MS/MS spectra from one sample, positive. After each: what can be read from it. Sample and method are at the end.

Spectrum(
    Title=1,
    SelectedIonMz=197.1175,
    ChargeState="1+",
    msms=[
    (71.013, 32, "C3H3O2+"),
    (81.070, 2),
    (83.086, 2),
    (85.101, 4),
    (91.054, 2),
    (93.070, 4, "C7H9+"),
    (95.049, 2),
    (95.086, 2),
    (97.065, 2),
    (105.070, 3),
    (107.086, 15, "C8H11+ (C3H6O3 lost)"),
    (109.065, 2),
    (109.101, 14, "C8H13+ (C3H4O3 lost)"),
    (111.081, 3),
    (113.024, 22, "C5H5O3+ (C6H12 lost)"),
    (125.096, 7, "C8H13O+ (C3H4O2 lost)"),
    (133.101, 10, "C10H13+ (CH2O2 + H2O lost)"),
    (135.117, 9, "C10H15+ (CH2O3 lost)"),
    (137.096, 3),
    (139.076, 3),
    (141.018, 100),
    (151.039, 2),
    (151.112, 2),
    (155.107, 38, "C9H15O2+ (C2H2O lost)"),
    (161.096, 6, "C11H13O+ (2 H2O lost)"),
    (169.050, 12),
    (179.107, 18, "C11H15O2+ (H2O lost)"),
    (197.117, 23, "precursor")
]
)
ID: The ion is C11H17O3+. Estimated probability 0.93. It comes off at 9.3 min.
Candidates for C11H16O3 [M+H]+, with the chance of each: Loliolide, CC1(C)CC(O)CC2(C)OC(=O)C=C12 (0.15) | other (0.85)

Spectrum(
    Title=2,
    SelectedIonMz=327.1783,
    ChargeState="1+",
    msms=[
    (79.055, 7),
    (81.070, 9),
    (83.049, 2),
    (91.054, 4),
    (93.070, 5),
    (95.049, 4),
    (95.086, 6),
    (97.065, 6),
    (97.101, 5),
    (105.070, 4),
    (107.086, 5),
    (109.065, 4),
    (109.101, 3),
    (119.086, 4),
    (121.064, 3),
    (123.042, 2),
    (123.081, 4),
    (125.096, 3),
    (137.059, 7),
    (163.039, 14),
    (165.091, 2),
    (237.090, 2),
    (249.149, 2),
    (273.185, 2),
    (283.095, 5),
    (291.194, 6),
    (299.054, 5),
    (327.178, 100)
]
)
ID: Small ions: 125.096 C8H13O+, 123.081 C8H11O+, 119.086 C9H11+, 109.101 C8H13+, 109.065 C7H9O+, 107.086 C8H11+, 105.070 C8H9+, 97.101 C7H13+, 97.065 C6H9O+, 95.086 C7H11+, 95.049 C6H7O+, 93.070 C7H9+, 91.054 C7H7+, 83.049 C5H7O+, 81.070 C6H9+, 79.055 C6H7+. It comes off at 10.2 min.

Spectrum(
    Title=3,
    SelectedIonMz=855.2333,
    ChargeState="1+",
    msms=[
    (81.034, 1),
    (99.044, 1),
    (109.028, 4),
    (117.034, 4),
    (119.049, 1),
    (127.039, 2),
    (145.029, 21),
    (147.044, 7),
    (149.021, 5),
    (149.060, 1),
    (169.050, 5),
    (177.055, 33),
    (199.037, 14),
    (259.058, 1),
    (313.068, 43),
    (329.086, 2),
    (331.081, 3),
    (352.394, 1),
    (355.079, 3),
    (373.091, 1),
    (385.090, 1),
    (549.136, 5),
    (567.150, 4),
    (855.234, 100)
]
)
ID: Small ions: 127.039 C6H7O3+, 109.028 C6H5O2+. It comes off at 10.0 min.

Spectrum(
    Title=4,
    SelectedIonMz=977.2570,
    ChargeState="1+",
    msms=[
    (97.029, 10, "C5H5O2+"),
    (117.034, 3),
    (145.029, 14, "C9H5O2+"),
    (149.024, 1),
    (149.060, 1),
    (167.034, 6, "C8H7O4+"),
    (177.055, 37, "C10H9O3+"),
    (189.091, 1),
    (227.071, 1),
    (245.081, 2),
    (270.053, 3),
    (287.054, 1),
    (291.086, 5, "C15H15O6+"),
    (309.096, 1),
    (315.050, 13, "C16H11O7+"),
    (316.057, 3),
    (331.082, 100, "C17H15O7+"),
    (447.347, 1),
    (507.114, 15, "C23H23O13+")
]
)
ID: Ion formula probably C44H49O25+. Estimated probability 0.85. It comes off at 9.3 min.

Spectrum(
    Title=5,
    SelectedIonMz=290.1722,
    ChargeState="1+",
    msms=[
    (81.070, 2),
    (83.086, 3, "C6H11+"),
    (84.045, 59, "C4H6NO+"),
    (85.029, 10, "C4H5O2+"),
    (87.008, 3, "C3H3O3+"),
    (91.054, 2, "C7H7+"),
    (93.070, 3, "C7H9+"),
    (95.049, 2),
    (103.039, 10, "C4H7O3+"),
    (105.018, 2),
    (105.070, 2),
    (109.028, 2),
    (109.065, 3, "C7H9O+"),
    (121.065, 3, "C8H9O+"),
    (126.055, 15, "C6H8NO2+"),
    (127.039, 2),
    (129.018, 3),
    (135.080, 3, "C9H11O+"),
    (136.084, 2),
    (147.029, 3),
    (168.065, 2, "C8H10NO3+"),
    (169.086, 5, "C9H13O3+"),
    (189.040, 4),
    (192.063, 2),
    (232.142, 9),
    (248.172, 3),
    (272.163, 5, "C15H23NNaO2+ (H2O lost)"),
    (290.173, 100, "precursor")
]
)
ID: C15H25NNaO3+; most likely C15H25NO3 as [M+Na]+. No structure assigned. Another ion of the same compound would help confirm this. Estimated probability 0.85. It comes off at 10.2 min.

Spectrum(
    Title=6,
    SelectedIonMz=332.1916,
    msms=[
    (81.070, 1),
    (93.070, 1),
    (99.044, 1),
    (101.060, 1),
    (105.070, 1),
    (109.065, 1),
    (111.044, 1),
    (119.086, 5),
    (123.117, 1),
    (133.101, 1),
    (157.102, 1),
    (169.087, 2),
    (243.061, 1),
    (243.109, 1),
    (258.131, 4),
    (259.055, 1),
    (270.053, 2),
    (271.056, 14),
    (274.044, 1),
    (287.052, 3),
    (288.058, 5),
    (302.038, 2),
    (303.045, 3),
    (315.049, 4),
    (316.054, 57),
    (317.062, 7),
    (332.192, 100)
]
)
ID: Ion formula probably C18H28NaO4+. The selected precursor is its M+1 isotope peak. It comes off at 10.8 min.

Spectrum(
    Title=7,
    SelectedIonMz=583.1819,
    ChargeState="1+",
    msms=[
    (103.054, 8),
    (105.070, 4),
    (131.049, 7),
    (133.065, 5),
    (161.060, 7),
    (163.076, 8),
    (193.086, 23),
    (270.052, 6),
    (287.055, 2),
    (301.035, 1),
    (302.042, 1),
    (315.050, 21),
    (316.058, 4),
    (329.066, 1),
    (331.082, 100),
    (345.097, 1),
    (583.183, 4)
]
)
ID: Ranked ion formulas (unconfirmed): C30H31O12+ (100% of fragment height). Top candidate: [M+H]+ of C30H30O12. If C30H31O12+: fragments: 331.082 C17H15O7+, 315.050 C16H11O7+, 193.086 C11H13O3+, 163.076 C10H11O2+, 161.060 C10H9O2+, 133.065 C9H9O+, 131.049 C9H7O+, 103.054 C8H7+. It comes off at 10.8 min.

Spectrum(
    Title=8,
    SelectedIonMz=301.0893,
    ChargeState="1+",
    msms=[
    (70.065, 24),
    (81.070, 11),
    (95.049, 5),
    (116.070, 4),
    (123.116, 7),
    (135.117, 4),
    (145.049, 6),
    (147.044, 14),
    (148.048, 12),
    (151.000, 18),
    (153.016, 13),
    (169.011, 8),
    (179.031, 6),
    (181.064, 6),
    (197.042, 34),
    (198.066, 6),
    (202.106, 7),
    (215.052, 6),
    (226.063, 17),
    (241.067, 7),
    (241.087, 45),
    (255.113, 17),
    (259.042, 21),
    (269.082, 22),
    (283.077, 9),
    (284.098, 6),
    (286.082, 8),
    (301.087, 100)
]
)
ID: Losses from the precursor: C3H6 to 259.042. Small ions: 81.070 C6H9+, 70.065 C4H8N+. It comes off at 8.2 min.

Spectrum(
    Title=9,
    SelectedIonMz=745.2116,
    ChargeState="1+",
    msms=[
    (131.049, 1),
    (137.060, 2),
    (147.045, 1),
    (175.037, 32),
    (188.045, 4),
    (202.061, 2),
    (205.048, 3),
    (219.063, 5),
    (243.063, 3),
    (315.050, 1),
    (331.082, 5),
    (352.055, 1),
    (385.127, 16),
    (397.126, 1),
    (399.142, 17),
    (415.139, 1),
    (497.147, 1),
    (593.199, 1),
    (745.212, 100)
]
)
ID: Small ions: 137.060 C8H9O2+. Ranked ion formulas (unconfirmed): C37H38NaO15+ (100% of fragment height). It comes off at 9.6 min.

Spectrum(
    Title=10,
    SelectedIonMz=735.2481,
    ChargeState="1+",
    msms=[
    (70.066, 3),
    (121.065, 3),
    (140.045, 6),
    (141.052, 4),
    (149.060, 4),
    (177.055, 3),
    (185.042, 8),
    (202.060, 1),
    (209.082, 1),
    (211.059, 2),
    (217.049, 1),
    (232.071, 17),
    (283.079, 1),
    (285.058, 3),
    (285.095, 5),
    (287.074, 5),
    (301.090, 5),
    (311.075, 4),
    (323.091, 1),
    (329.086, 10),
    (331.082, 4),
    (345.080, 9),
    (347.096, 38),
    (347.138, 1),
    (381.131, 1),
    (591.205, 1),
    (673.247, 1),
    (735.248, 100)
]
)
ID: Small ions: 121.065 C8H9O+, 70.066 C4H8N+. Ranked ion formulas (unconfirmed): C33H44NaO17+ (94% of fragment height). It comes off at 8.8 min.

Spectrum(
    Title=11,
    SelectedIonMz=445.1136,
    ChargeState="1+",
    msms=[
    (136.062, 7),
    (298.047, 15, "C16H10O6+•"),
    (301.071, 12, "C16H13O6+"),
    (311.091, 7, "C18H15O5+"),
    (312.063, 7),
    (313.071, 100, "C17H13O6+"),
    (314.077, 5),
    (324.064, 6),
    (325.071, 13, "C18H13O6+"),
    (327.086, 15, "C18H15O6+"),
    (328.058, 7),
    (337.071, 13, "C19H13O6+"),
    (338.078, 8),
    (339.087, 15, "C19H15O6+"),
    (341.066, 8, "C18H13O7+"),
    (343.082, 34, "C18H15O7+"),
    (353.065, 6, "C19H13O7+ (C3H8O3 lost)"),
    (353.103, 17, "C20H17O6+ (C2H4O4 lost)"),
    (355.082, 9, "C19H15O7+ (C3H6O3 lost)"),
    (363.087, 4, "C21H15O6+ (CH6O4 lost)"),
    (365.066, 5, "C20H13O7+ (C2H8O3 lost)"),
    (367.082, 9, "C20H15O7+ (C2H6O3 lost)"),
    (381.098, 24, "C21H17O7+ (CH2O2 + H2O lost)"),
    (383.077, 23, "C20H15O8+ (C2H6O2 lost)"),
    (399.108, 5, "C21H19O8+ (CH2O2 lost)"),
    (409.093, 42, "C22H17O8+ (2 H2O lost)"),
    (427.103, 43, "C22H19O9+ (H2O lost)"),
    (445.113, 5, "precursor")
]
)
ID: C22H21O10+; most likely C22H20O10 as [M+H]+. No structure assigned. Likely class: Flavonoids. Estimated probability 0.74. It comes off at 9.0 min.

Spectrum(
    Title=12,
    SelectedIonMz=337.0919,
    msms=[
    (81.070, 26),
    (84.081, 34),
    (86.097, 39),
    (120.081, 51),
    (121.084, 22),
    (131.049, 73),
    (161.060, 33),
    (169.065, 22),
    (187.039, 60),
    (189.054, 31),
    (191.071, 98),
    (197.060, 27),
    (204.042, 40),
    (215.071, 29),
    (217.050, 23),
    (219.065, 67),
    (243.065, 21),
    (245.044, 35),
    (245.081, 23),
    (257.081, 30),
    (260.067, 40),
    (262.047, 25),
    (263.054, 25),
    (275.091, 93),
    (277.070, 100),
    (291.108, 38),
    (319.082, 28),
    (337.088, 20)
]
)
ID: Losses from the precursor: H2O to 319.082, C2H4O2 to 277.070, C6H8O6 to 161.060. Small ions: 120.081 C8H10N+, 86.097 C5H12N+, 84.081 C5H10N+, 81.070 C6H9+. It comes off at 7.9 min.

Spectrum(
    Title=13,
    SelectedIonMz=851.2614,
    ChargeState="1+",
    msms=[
    (70.066, 2),
    (85.029, 2),
    (97.029, 1),
    (119.049, 2),
    (137.060, 1),
    (147.044, 2),
    (151.076, 2),
    (153.018, 6, "C7H5O4+"),
    (161.060, 1),
    (162.068, 1),
    (163.076, 3),
    (179.071, 2),
    (241.050, 5, "C14H9O4+"),
    (270.052, 6),
    (273.077, 1),
    (286.047, 2),
    (287.054, 2),
    (301.071, 2),
    (315.050, 18, "C16H11O7+"),
    (316.058, 5),
    (329.066, 18, "C17H13O7+"),
    (331.082, 100, "C17H15O7+"),
    (459.105, 1),
    (479.134, 2),
    (527.156, 27, "C27H27O11+"),
    (777.418, 1)
]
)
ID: C39H47O21+; most likely C39H46O21 as [M+H]+. No structure assigned. Estimated probability 0.85. It comes off at 8.3 min.

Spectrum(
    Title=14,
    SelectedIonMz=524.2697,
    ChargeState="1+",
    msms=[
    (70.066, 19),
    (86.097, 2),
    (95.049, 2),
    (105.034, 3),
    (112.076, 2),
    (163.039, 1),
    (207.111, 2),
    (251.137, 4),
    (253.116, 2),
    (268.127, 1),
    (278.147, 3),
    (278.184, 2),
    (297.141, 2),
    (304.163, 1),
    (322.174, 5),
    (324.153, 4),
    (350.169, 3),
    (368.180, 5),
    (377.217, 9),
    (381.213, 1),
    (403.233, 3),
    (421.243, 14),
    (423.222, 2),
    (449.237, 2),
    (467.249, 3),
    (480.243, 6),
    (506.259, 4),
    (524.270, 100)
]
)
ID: Losses from the precursor: H2O to 506.259, C2H5NO2 to 449.237. Small ions: 112.076 C6H10NO+, 95.049 C6H7O+, 86.097 C5H12N+, 70.066 C4H8N+. It comes off at 8.7 min.

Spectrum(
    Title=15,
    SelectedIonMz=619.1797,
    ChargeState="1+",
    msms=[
    (79.055, 2, "C6H7+"),
    (81.070, 4, "C6H9+"),
    (91.054, 2, "C7H7+"),
    (93.070, 2, "C7H9+"),
    (95.086, 3, "C7H11+"),
    (105.070, 3, "C8H9+"),
    (107.086, 2, "C8H11+"),
    (109.102, 2, "C8H13+"),
    (119.086, 2, "C9H11+"),
    (121.101, 2, "C9H13+"),
    (131.049, 2, "C9H7O+"),
    (133.102, 1, "C10H13+"),
    (147.044, 7, "C9H7O2+"),
    (163.076, 2, "C10H11O2+"),
    (177.055, 3, "C10H9O3+"),
    (179.071, 2, "C10H11O3+"),
    (185.058, 10, "C10H10NaO2+"),
    (203.069, 1),
    (207.102, 3, "C12H15O3+"),
    (229.084, 4, "C12H14NaO3+"),
    (245.080, 2, "C14H13O4+"),
    (283.019, 11),
    (289.106, 2, "C14H18NaO5+"),
    (337.274, 3),
    (352.056, 10, "C17H13NaO7+•"),
    (353.064, 3, "C17H14NaO7+"),
    (447.349, 2),
    (619.181, 100, "precursor")
]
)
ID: Ion formula probably C31H32NaO12+. Another ion of the same compound would help confirm this. Estimated probability 0.74. It comes off at 11.2 min.

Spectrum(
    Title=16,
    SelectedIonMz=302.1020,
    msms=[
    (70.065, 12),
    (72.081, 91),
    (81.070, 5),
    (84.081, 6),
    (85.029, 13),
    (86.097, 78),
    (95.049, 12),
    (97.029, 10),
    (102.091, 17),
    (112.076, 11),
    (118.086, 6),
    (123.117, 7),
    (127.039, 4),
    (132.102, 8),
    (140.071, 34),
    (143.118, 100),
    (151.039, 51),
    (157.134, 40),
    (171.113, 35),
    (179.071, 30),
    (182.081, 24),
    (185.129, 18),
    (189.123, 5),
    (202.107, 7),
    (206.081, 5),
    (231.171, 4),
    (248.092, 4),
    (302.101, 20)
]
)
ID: Small ions: 171.113 C8H15N2O2+, 157.134 C8H17N2O+, 143.118 C7H15N2O+, 140.071 C7H10NO2+, 132.102 C6H14NO2+, 118.086 C5H12NO2+, 112.076 C6H10NO+, 102.091 C5H12NO+, 97.029 C5H5O2+, 95.049 C6H7O+, 86.097 C5H12N+, 85.029 C4H5O2+, 84.081 C5H10N+, 81.070 C6H9+, 72.081 C4H10N+, 70.065 C4H8N+. It comes off at 7.8 min.

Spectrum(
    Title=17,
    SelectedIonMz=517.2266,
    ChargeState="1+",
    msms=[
    (71.050, 1, "C4H7O+"),
    (81.070, 2, "C6H9+"),
    (85.029, 2, "C4H5O2+"),
    (93.070, 1, "C7H9+"),
    (95.086, 2, "C7H11+"),
    (109.101, 1, "C8H13+"),
    (121.101, 1, "C9H13+"),
    (123.117, 1, "C9H15+"),
    (127.039, 1, "C6H7O3+"),
    (135.117, 1, "C10H15+"),
    (137.059, 2, "C8H9O2+"),
    (145.028, 1, "C9H5O2+"),
    (147.045, 1, "C9H7O2+"),
    (163.039, 2, "C9H7O3+"),
    (177.055, 2, "C10H9O3+"),
    (201.055, 1, "C12H9O3+"),
    (232.071, 6),
    (233.079, 1, "C11H14NaO4+"),
    (299.055, 2),
    (327.051, 12),
    (371.041, 1),
    (373.185, 5),
    (405.224, 1, "C21H34NaO6+"),
    (415.190, 1),
    (455.226, 14, "C21H36NaO9+ (CH2O3 lost)"),
    (457.206, 8, "C20H34NaO10+ (C2H4O2 lost)"),
    (499.215, 2, "C22H36NaO11+ (H2O lost)"),
    (517.226, 100, "precursor")
]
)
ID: Ion formula probably C22H38NaO12+. Estimated probability 0.53. It comes off at 9.3 min.

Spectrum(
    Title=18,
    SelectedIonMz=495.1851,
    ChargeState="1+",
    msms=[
    (73.029, 1),
    (79.054, 2),
    (81.034, 2),
    (81.070, 5, "C6H9+"),
    (93.070, 4, "C7H9+"),
    (95.086, 2, "C7H11+"),
    (97.065, 1),
    (107.086, 2, "C8H11+"),
    (109.029, 3, "C6H5O2+"),
    (111.044, 1),
    (121.101, 2, "C9H13+"),
    (133.102, 1),
    (135.117, 1),
    (149.133, 3, "C11H17+"),
    (159.118, 2, "C12H15+"),
    (177.127, 1),
    (195.138, 4, "C12H19O2+"),
    (229.121, 1),
    (245.064, 3, "C8H14NaO7+"),
    (247.131, 8, "C13H20NaO3+"),
    (269.176, 2, "C15H25O4+"),
    (289.054, 3, "C9H14NaO9+"),
    (331.082, 2),
    (409.184, 10, "C19H30NaO8+ (C3H2O3 lost)"),
    (433.187, 1),
    (447.350, 1),
    (451.195, 41, "C21H32NaO9+ (CO2 lost)"),
    (495.185, 100, "precursor")
]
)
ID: C22H32NaO11+; most likely C22H32O11 as [M+Na]+. No structure assigned. A better scan would help confirm this. Estimated probability 0.73. It comes off at 9.4 min.

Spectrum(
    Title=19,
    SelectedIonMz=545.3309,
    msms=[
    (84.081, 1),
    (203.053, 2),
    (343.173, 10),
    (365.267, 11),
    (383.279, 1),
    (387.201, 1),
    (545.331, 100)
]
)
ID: Losses from the precursor: C6H10O5 to 383.279, C6H12O6 to 365.267. Ranked ion formulas (unconfirmed): C26H50NaO10+ (93% of fragment height). It comes off at 8.9 min.

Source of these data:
Study organism: Solanum lycopersicum
Mass spectrometer: Q Exactive
Extract: methanol-water (1:1)
Material: soil
Method: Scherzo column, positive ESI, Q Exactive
Project: Tomato Endophyte Positive Mode
Tags: Tomato, Endophyte
